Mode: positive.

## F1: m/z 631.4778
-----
81.069; 5 C6H9+
95.085; 5 C7H11+
97.101; 3
109.101; 3
119.085; 3
133.101; 4
228.232; 4
245.226; 4 C18H29+
252.232; 26 C16H30NO+
262.252; 78 C18H32N+
306.278; 5 C20H36NO+
472.450; 100 C32H58NO+ (loss of C2H10NO5P)
490.460; 41 C32H60NO2+ (loss of C2H8NO4P)
-----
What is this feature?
Likely the lipid PE-Cer 32:2;O2 (C34H67N2O6P, [M+H]+). Estimated probability 0.73. RT 21.1 min.

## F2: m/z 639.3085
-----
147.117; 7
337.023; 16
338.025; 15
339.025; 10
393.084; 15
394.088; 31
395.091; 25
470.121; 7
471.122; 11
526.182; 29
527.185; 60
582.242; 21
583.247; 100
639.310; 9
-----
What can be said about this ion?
Tentative composition C33H51O8P2+. What was isolated is the M+2 isotope of that ion. RT 20.7 min.

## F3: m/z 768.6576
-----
97.101; 4 C7H13+
126.054; 15 C6H8NO2+
184.074; 7
376.320; 100 C24H42NO2+
377.325; 6
768.659; 69 precursor
-----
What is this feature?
Tentative composition C48H86N3O4+. Estimated probability 0.57. RT 20.8 min.

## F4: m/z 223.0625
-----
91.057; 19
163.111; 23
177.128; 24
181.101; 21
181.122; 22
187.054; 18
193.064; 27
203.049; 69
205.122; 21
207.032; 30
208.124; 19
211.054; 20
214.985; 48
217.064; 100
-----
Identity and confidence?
No confident formula. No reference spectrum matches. RT 21.6 min.

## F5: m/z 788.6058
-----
57.070; 8 C4H9+
59.049; 100 C3H7O+
100.075; 5
101.096; 6 C6H13O+
115.075; 3
115.111; 37 C7H15O+
117.091; 29 C6H13O2+
173.153; 61 C10H21O2+
-----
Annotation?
C40H86NO13+; most likely C40H82O13 as [M+NH4]+. No structure assigned. Estimated probability 0.86. RT 20.6 min.
Structure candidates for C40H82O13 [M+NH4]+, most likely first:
- 0.40 CCCCOCC(C)OCC(C)OCC(C)OCC(C)OCC(C)OCC(C)OCC(C)OCC(C)OCC(C)OCC(C)OCC(C)OCC(C)O
- 0.26 CCCCOC(C)COC(C)COC(C)COC(C)COC(C)COC(C)COC(C)COC(C)COC(C)COC(C)COC(C)COC(C)CO
- 0.34 none of these

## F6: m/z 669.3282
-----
83.049; 11 C5H7O+
181.026; 19 C5H10O5P+
189.030; 3
227.047; 4
245.093; 8 C11H18O4P+
283.108; 12 C14H20O4P+
283.264; 4
313.120; 37 C15H22O5P+
369.182; 100 C19H30O5P+
383.195; 3
557.206; 22 C26H39O9P2+ (loss of C8H16)
613.268; 20 C30H47O9P2+ (loss of C4H8)
-----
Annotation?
Tentative composition C34H55O9P2+. The call may need more than this one scan. Estimated probability 0.64. RT 20.6 min.
Structure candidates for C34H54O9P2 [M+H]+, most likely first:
- 0.10 COP(=O)(OCC1(CO)COP(=O)(Oc2ccc(C(C)(C)C)cc2C(C)(C)C)OC1)Oc1ccc(C(C)(C)C)cc1C(C)(C)C (in silico)
- 0.90 none of these

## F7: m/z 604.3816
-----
71.085; 4 C5H11+
87.044; 21 C4H7O2+
121.064; 9 C8H9O+
159.065; 4 C7H11O4+
163.075; 17 C10H11O2+
177.127; 95 C12H17O+ from *Cc1cc(C)c(O)c(C(C)(C)C)c1
207.066; 5
207.101; 83 C12H15O3+
219.137; 11 C14H19O2+ from *C(=O)CCc1cc(C)c(O)c(C(C)(C)C)c1
229.179; 45 C13H25O3+
263.163; 100 C16H23O3+ from *CCOC(=O)CCc1cc(C)c(O)c(C(C)(C)C)c1
604.382; 4 precursor
-----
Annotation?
[M+NH4]+ of C34H50O8, probably Cc1cc(CCC(=O)OCCOCCOCCOC(=O)CCc2cc(C)c(O)c(C(C)(C)C)c2)cc(C(C)(C)C)c1O. Class: Benzene and substituted derivatives. Estimated probability 0.82. RT 21.1 min.
Structure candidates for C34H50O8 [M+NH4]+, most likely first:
- 0.82 Cc1cc(CCC(=O)OCCOCCOCCOC(=O)CCc2cc(C)c(O)c(C(C)(C)C)c2)cc(C(C)(C)C)c1O
- 0.18 none of these

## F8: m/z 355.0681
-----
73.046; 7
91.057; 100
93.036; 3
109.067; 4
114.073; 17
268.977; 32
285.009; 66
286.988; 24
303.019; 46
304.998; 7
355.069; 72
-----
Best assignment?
Likely siloxane background ion. This scan alone may not settle the call. Estimated probability 0.93. RT 20.9 min.

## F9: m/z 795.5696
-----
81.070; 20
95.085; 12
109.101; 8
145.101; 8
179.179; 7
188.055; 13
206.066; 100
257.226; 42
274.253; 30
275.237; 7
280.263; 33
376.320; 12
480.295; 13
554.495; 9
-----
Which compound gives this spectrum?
By mass alone: 145.101 C11H13+, 109.101 C8H13+, 95.085 C7H11+, 81.070 C6H9+. No confident formula. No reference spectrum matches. RT 21.2 min.

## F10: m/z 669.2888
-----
369.181; 18
495.237; 12
533.252; 23
537.287; 13 C35H39NO4+•
538.290; 14
565.279; 57
577.242; 20 C34H33N4O5+ (loss of C3H8O3)
582.284; 100 C36H40NO6+ (loss of CHN3O2)
591.255; 12 C32H37N3O8+•
609.267; 36
625.299; 17 C36H41N4O6+ (loss of CO2)
637.265; 11 C36H37N4O7+ (loss of CH4O)
651.276; 20
669.289; 16 precursor
-----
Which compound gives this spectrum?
Tentative composition C37H41N4O8+. Estimated probability 0.65. RT 20.7 min.

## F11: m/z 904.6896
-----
54.906; 6
59.049; 28 C3H7O+
101.096; 10 C6H13O+
115.075; 7 C6H11O2+
115.112; 56 C7H15O+
117.091; 58 C6H13O2+
144.065; 9
173.153; 100 C10H21O2+
184.073; 28 C9H12O4+•
190.070; 17 C7H12NO5+
463.986; 6
553.373; 7
779.877; 8
897.200; 6
-----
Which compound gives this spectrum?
Tentative composition C46H98NO15+. Estimated probability 0.61. RT 21.3 min.
Structure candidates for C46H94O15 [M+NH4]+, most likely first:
- 0.38 CCCCOCC(C)OCC(C)OCC(C)OCC(C)OCC(C)OCC(C)OCC(C)OCC(C)OCC(C)OCC(C)OCC(C)OCC(C)OCC(C)OCC(C)O
- 0.11 CCCCOC(C)COC(C)COC(C)COC(C)COC(C)COC(C)COC(C)COC(C)COC(C)COC(C)COC(C)COC(C)COC(C)COC(C)CO
- 0.51 none of these

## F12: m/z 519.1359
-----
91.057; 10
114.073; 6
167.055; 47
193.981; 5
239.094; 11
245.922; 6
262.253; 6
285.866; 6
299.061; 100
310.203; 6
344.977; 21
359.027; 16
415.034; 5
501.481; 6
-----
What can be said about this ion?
Likely siloxane background ion. Estimated probability 0.95. RT 20.9 min.

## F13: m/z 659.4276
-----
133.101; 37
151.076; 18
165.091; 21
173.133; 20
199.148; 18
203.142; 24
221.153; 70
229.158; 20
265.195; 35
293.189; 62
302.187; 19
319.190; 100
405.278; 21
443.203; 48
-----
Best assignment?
Formula candidates: C42H59O6+ (score 0.61, explains 85%). The first would be C42H58O6 as [M+H]+. Under C42H59O6+: fragment formulas: 405.278 C28H37O2+, 319.190 C19H27O4+, 293.189 C21H25O+, 265.195 C20H25+, 229.158 C16H21O+, 221.153 C14H21O2+, 203.142 C14H19O+, 199.148 C15H19+, 173.133 C13H17+, 165.091 C10H13O2+, 151.076 C9H11O2+, 133.101 C10H13+. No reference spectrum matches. RT 21.1 min.

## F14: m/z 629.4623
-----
67.054; 7 C5H7+
81.069; 10 C6H9+
83.085; 3
95.085; 14 C7H11+
109.101; 16 C8H13+
123.117; 11 C9H15+
228.231; 4
243.210; 10 C18H27+
252.231; 4 C16H30NO+
260.237; 52 C18H30N+
304.263; 4
306.278; 41 C20H36NO+
470.434; 100 C32H56NO+ (loss of C2H10NO5P)
488.445; 56 C32H58NO2+ (loss of C2H8NO4P)
-----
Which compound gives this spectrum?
Likely the lipid PE-Cer 32:3;O2 (C34H65N2O6P, [M+H]+). Estimated probability 0.89. RT 20.7 min.

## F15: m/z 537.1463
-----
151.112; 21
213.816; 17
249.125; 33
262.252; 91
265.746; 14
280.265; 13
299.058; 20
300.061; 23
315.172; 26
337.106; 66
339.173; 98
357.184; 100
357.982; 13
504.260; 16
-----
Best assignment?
By mass alone: 151.112 C10H15O+. No confident formula. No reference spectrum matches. RT 20.9 min.

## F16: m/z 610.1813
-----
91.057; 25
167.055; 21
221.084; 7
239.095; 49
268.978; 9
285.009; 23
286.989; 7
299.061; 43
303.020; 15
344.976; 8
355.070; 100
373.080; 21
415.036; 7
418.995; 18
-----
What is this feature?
Likely siloxane background ion. Estimated probability 0.95. RT 21.4 min.

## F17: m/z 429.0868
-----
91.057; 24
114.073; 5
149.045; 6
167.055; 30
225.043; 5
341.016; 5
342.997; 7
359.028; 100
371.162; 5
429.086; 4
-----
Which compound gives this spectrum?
Likely siloxane background ion. Estimated probability 0.95. RT 21.5 min.

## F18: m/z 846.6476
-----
59.049; 25 C3H7O+
97.101; 7 C7H13+
115.111; 66 C7H15O+
117.091; 51 C6H13O2+
144.065; 9
173.153; 100 C10H21O2+
184.073; 10
204.086; 7 C8H14NO5+
242.890; 6
420.207; 5
448.076; 5
516.016; 5
534.415; 8
772.426; 5
-----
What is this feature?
C43H92NO14+; most likely C43H88O14 as [M+NH4]+. No structure assigned. Estimated probability 0.79. RT 21.0 min.
Structure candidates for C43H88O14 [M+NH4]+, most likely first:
- 0.17 CCCCOCC(C)OCC(C)OCC(C)OCC(C)OCC(C)OCC(C)OCC(C)OCC(C)OCC(C)OCC(C)OCC(C)OCC(C)OCC(C)O (in silico)
- 0.09 CCCCOC(C)COC(C)COC(C)COC(C)COC(C)COC(C)COC(C)COC(C)COC(C)COC(C)COC(C)COC(C)COC(C)CO
- 0.74 none of these

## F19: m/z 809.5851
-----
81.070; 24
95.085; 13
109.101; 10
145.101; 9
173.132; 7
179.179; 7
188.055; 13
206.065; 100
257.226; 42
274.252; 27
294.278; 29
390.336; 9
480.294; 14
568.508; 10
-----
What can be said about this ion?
By mass alone: 173.132 C13H17+, 145.101 C11H13+, 109.101 C8H13+, 95.085 C7H11+, 81.070 C6H9+. No confident formula. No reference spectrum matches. RT 21.6 min.

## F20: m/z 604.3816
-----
87.044; 22 C4H7O2+
121.064; 6 C8H9O+
163.075; 13 C10H11O2+
177.127; 100 C12H17O+ from *Cc1cc(C)c(O)c(C(C)(C)C)c1
207.101; 75 C12H15O3+
219.137; 15 C14H19O2+ from *C(=O)CCc1cc(C)c(O)c(C(C)(C)C)c1
263.164; 84 C16H23O3+ from *CCOC(=O)CCc1cc(C)c(O)c(C(C)(C)C)c1
604.374; 6
-----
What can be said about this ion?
[M+NH4]+ of C34H50O8, probably Cc1cc(CCC(=O)OCCOCCOCCOC(=O)CCc2cc(C)c(O)c(C(C)(C)C)c2)cc(C(C)(C)C)c1O. Estimated probability 0.84. RT 20.7 min.
Structure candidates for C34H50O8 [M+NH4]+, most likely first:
- 0.84 Cc1cc(CCC(=O)OCCOCCOCCOC(=O)CCc2cc(C)c(O)c(C(C)(C)C)c2)cc(C(C)(C)C)c1O
- 0.16 none of these

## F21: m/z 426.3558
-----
95.085; 8 C7H11+
109.101; 6 C8H13+
151.111; 9 C10H15O+
181.801; 5
205.099; 7
219.174; 100 C15H23O+
235.110; 7
238.293; 5
247.147; 21
290.154; 5
312.813; 5
368.202; 14
370.353; 8
394.276; 5
-----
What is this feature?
Tentative composition C25H48NO4+. Estimated probability 0.86. RT 21.1 min.
Structure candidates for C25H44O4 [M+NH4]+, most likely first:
- 0.10 CC(O)CCCCCC(O)C(C)OC1CCC2=CC(=O)C(C(C)C)CC2(C)C1C
- 0.08 CC(O)CCCCCC(O)C(C)OC1CC=C2CC(=O)C(C(C)C)CC2(C)C1C
- 0.04 Diacarnoxide a, C=C1CCCC(C)(C)C1CCC(C)CCCC1(C)CCC(C(C)C(=O)OC)OO1
- 0.78 none of these

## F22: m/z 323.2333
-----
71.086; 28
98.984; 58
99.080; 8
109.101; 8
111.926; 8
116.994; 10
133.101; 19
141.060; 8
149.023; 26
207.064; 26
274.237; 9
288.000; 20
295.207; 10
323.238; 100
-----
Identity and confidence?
By mass alone: 133.101 C10H13+, 109.101 C8H13+, 99.080 C6H11O+, 71.086 C5H11+. No confident formula. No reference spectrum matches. RT 21.4 min.

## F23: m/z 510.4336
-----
71.085; 15 C5H11+
85.101; 21 C6H13+
87.044; 8 C4H7O2+
89.059; 100
107.070; 9 C4H11O3+
133.086; 91
151.111; 5 C10H15O+
167.033; 5
177.112; 28
185.068; 5
195.121; 8 C8H19O5+
239.148; 11 C10H23O6+
283.175; 21 C12H27O7+
389.346; 6
-----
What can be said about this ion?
[M+NH4]+ of C27H56O7; a weak lead is CCCCCCCCCCCCCCCOCCOCCOCCOCCOCCOCCO or something close to it. Estimated probability 0.62. RT 21.0 min.
Structure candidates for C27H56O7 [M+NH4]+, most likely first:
- 0.62 CCCCCCCCCCCCCCCOCCOCCOCCOCCOCCOCCO
- 0.38 none of these

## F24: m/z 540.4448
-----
57.070; 7 C4H9+
71.085; 15 C5H11+
83.085; 5 C6H11+
85.101; 21 C6H13+
89.059; 100
107.071; 8 C4H11O3+
111.117; 5 C8H15+
117.091; 6 C6H13O2+
133.086; 75
157.122; 10 C9H17O2+
177.112; 25
239.149; 6
284.296; 7
522.527; 7
-----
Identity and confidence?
[M+NH4]+ of C28H58O8; a weak lead is CCCCCCCCCCCCCCOCCOCCOCCOCCOCCOCCOCCO or something close to it. Class: Organooxygen compounds. Estimated probability 0.51. RT 20.5 min.
Structure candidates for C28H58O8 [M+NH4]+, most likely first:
- 0.51 CCCCCCCCCCCCCCOCCOCCOCCOCCOCCOCCOCCO
- 0.49 none of these

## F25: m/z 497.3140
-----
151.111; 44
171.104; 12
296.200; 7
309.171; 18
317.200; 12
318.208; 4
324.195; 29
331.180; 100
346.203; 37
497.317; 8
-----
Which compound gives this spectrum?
Formula candidates: C33H41N2O2+ (score 0.88, explains 98%). The first would be C33H40N2O2 as [M+H]+. Under C33H41N2O2+: fragment formulas: 331.180 C22H23N2O+, 324.195 C21H26NO2+, 317.200 C22H25N2+, 296.200 C20H26NO+, 151.111 C10H15O+. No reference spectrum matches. RT 21.2 min.

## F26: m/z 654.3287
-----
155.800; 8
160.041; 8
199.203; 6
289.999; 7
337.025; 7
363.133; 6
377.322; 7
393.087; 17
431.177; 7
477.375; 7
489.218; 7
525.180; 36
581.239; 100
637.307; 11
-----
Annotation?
Tentative composition C33H54NO8P2+. RT 20.7 min.

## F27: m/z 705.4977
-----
57.070; 4
71.085; 13 C5H11+
85.101; 11 C6H13+
327.078; 69 C18H16O4P+
453.218; 100 C27H34O4P+
454.222; 3
579.359; 62 C36H52O4P+ (loss of C9H18)
705.500; 15 precursor
-----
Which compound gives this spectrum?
Tentative composition C45H70O4P+. Estimated probability 0.67. RT 21.4 min.
Structure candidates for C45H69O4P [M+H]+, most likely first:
- 0.09 tris(2-nonylphenyl) phosphate, CCCCCCCCCc1ccccc1OP(=O)(Oc1ccccc1CCCCCCCCC)Oc1ccccc1CCCCCCCCC
- 0.07 tris[2-(7-methyloctyl)phenyl] phosphate, CC(C)CCCCCCc1ccccc1OP(=O)(Oc1ccccc1CCCCCCC(C)C)Oc1ccccc1CCCCCCC(C)C
- 0.07 tris(4-nonylphenyl) phosphate, CCCCCCCCCc1ccc(OP(=O)(Oc2ccc(CCCCCCCCC)cc2)Oc2ccc(CCCCCCCCC)cc2)cc1
- 0.04 CCCCCCC(C)(C)c1ccc(OP(=O)(Oc2ccc(C(C)(C)CCCCCC)cc2)Oc2ccc(C(C)(C)CCCCCC)cc2)cc1 (in silico)
- 0.73 none of these

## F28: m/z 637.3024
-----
147.117; 8 C11H15+
239.046; 8 C11H12O4P+
295.109; 6 C15H20O4P+
337.023; 42 C11H15O8P2+
338.026; 5
393.086; 66 C15H23O8P2+
394.089; 10
469.117; 16 C21H27O8P2+ (loss of C12H24)
470.120; 4
525.179; 77 C25H35O8P2+ (loss of C8H16)
526.182; 24
581.242; 100 C29H43O8P2+ (loss of C4H8)
582.245; 36
637.301; 4 precursor
-----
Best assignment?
Tentative composition C33H51O8P2+. Estimated probability 0.58. RT 20.6 min.
Structure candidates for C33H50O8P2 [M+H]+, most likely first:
- 0.47 CC(C)(C)c1ccc(OP2(=O)OCC3(CO2)COP(=O)(Oc2ccc(C(C)(C)C)cc2C(C)(C)C)OC3)c(C(C)(C)C)c1
- 0.53 none of these

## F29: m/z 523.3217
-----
95.086; 5 C7H11+
123.117; 5 C9H15+
133.102; 4 C10H13+
151.112; 8 C10H15O+
159.066; 7
217.123; 5
219.175; 5
313.202; 8
365.265; 28 C20H38NaO4+ (loss of C7H10O4)
381.300; 9 C23H41O4+ (loss of C4H7NaO4)
403.282; 12 C23H40NaO4+ (loss of C4H8O4)
411.271; 9 C21H40NaO6+ (loss of C6H8O2)
463.301; 79 C25H44NaO6+ (loss of C2H4O2)
523.324; 100 precursor
-----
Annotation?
C27H48NaO8+; most likely C27H48O8 as [M+Na]+. No structure assigned. Estimated probability 0.93. RT 21.2 min.
Structure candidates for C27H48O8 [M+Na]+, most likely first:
- 0.30 2,3-diacetyloxypropyl 12-acetyloxyoctadecanoate, CCCCCCC(CCCCCCCCCCC(=O)OCC(COC(C)=O)OC(C)=O)OC(C)=O
- 0.13 1,3-diacetyloxypropan-2-yl 12-acetyloxyoctadecanoate, CCCCCCC(CCCCCCCCCCC(=O)OC(COC(C)=O)COC(C)=O)OC(C)=O
- 0.10 CCCCCCCC(CCCCCCCCCC(=O)OCC(COC(C)=O)OC(C)=O)OC(C)=O
- 0.05 2,3-diacetyloxypropyl 10-acetyloxyoctadecanoate, CCCCCCCCC(CCCCCCCCC(=O)OCC(COC(C)=O)OC(C)=O)OC(C)=O
- 0.04 2,3-diacetyloxypropyl 3-acetyloxyoctadecanoate, CCCCCCCCCCCCCCCC(CC(=O)OCC(COC(C)=O)OC(C)=O)OC(C)=O
- 0.38 none of these

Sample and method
Source given for the study: environmental samples
MS platform: LTQ Orbitrap Elite
Preparation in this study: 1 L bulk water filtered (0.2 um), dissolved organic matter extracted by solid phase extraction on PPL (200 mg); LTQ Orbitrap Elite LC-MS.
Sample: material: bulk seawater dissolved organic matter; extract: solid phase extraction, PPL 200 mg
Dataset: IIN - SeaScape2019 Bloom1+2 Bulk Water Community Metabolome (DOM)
